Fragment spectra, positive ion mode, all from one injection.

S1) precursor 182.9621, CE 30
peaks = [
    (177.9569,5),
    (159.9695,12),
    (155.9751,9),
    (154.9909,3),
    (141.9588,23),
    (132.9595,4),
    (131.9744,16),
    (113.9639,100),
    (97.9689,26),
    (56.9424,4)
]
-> Reads as inorganic or metal-containing ion. Confidence 0.80. The spectrum may be mixed. Retention 0.1 min.

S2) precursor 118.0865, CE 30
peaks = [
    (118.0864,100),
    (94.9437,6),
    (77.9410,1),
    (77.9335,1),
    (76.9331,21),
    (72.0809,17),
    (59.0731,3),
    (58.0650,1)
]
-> Ion formula C5H12NO2+; adduct and structure open. The spectrum may be mixed. Retention 0.3 min.

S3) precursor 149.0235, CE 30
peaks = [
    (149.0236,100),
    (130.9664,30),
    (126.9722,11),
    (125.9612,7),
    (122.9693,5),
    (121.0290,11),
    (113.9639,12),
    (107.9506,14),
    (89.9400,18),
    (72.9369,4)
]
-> Ion formula C8H5O3+; adduct and structure open. Possibly formed in the source. The spectrum may be mixed. Retention 0.4 min.

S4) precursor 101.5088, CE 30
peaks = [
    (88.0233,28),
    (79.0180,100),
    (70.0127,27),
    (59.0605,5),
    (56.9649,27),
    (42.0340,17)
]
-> Unassigned. The spectrum may be mixed. Retention 0.4 min.

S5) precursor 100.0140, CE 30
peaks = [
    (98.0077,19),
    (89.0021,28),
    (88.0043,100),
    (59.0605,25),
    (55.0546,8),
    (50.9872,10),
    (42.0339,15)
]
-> No confident match or formula. The spectrum may be mixed. Retention 0.4 min.

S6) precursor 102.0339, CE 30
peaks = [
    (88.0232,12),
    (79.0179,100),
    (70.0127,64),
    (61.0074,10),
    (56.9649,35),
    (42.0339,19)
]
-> Not annotated. Retention 0.7 min.

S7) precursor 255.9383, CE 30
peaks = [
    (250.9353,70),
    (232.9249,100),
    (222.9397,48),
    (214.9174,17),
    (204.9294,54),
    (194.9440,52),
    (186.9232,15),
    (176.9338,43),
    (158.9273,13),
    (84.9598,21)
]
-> Reads as inorganic or metal-containing ion. Confidence 0.80. Retention 0.7 min.

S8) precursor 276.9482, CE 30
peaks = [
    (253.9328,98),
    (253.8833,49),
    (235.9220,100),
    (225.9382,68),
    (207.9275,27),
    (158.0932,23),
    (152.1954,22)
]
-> Reads as inorganic or metal-containing ion. Confidence 0.80. Retention 0.7 min.

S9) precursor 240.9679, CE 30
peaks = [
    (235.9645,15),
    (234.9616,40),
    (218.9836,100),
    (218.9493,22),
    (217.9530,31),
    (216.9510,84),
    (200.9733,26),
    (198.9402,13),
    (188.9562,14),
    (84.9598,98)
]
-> Reads as inorganic or metal-containing ion. Confidence 0.80. Retention 0.7 min.

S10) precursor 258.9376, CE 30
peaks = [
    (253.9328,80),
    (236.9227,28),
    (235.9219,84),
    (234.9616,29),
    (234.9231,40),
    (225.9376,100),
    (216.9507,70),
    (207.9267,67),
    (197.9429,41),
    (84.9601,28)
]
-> Reads as inorganic or metal-containing ion. Confidence 0.65. The spectrum may be mixed. Retention 0.7 min.

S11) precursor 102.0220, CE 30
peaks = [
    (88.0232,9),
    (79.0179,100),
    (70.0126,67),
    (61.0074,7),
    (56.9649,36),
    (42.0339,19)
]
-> Neutral losses: C2H7N to 56.9649. The spectrum may be mixed. Retention 0.7 min.

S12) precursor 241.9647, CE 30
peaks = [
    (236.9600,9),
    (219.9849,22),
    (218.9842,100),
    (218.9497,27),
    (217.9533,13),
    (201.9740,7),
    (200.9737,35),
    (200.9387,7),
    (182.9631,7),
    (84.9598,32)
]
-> Reads as inorganic or metal-containing ion. Confidence 0.80. The spectrum may be mixed. Retention 0.7 min.

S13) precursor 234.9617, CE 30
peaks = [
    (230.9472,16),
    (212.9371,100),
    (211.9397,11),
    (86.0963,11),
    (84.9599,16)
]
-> Reads as inorganic or metal-containing ion. Confidence 0.65. Retention 0.7 min.

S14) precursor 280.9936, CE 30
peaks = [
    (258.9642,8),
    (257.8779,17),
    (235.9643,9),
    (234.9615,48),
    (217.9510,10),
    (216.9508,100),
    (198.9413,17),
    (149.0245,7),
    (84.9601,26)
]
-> Reads as inorganic or metal-containing ion. Confidence 0.80. Retention 0.7 min.

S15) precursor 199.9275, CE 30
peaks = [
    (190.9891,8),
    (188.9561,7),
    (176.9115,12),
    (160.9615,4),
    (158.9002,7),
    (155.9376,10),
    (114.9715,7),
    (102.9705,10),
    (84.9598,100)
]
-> Reads as inorganic or metal-containing ion. Confidence 0.80. Retention 0.7 min.

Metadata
Instrument: Thermo Orbitrap Exploris 120
Study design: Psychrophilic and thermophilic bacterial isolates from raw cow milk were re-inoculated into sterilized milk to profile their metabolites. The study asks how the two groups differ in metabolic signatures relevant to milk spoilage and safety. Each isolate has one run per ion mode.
Strain: isolate B61
Method: positive ion mode
Material: sterilized milk culture
Group: psychrophile
Treatment: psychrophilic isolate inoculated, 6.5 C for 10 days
Project: Community structure and metabolite profiles of psychrophiles and thermophiles in bovine raw milk from arid inland areas
Repository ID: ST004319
